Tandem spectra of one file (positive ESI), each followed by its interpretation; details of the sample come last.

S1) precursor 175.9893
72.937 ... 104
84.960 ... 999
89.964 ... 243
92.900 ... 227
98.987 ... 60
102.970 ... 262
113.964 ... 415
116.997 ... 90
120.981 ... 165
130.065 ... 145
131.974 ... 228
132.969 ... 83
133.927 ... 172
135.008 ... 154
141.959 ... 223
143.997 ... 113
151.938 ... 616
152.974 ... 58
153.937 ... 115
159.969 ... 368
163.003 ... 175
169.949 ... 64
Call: Likely inorganic or metal-containing ion. It comes off at 721 s.

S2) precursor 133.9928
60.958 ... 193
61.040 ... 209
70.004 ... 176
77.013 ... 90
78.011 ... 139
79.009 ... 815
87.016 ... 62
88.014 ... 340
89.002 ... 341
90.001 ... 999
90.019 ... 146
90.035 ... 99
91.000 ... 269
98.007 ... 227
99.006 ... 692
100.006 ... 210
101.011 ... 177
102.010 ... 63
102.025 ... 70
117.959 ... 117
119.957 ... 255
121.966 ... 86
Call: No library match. No confident formula. Losses from the precursor: H2S to 100.006. It comes off at 721 s.

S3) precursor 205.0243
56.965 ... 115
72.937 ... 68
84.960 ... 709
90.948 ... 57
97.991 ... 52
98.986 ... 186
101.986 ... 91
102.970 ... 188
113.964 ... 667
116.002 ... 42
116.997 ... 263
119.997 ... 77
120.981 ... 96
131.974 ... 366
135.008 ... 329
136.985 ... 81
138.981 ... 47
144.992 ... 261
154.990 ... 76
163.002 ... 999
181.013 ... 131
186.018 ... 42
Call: Likely inorganic or metal-containing ion. It comes off at 722 s.

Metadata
Species: Homo sapiens
Instrument: Q Exactive
Material: urine
Method: C18 RP-UHPLC, positive mode, Q Exactive
Dataset: IIN - Seed Urine Data
MassIVE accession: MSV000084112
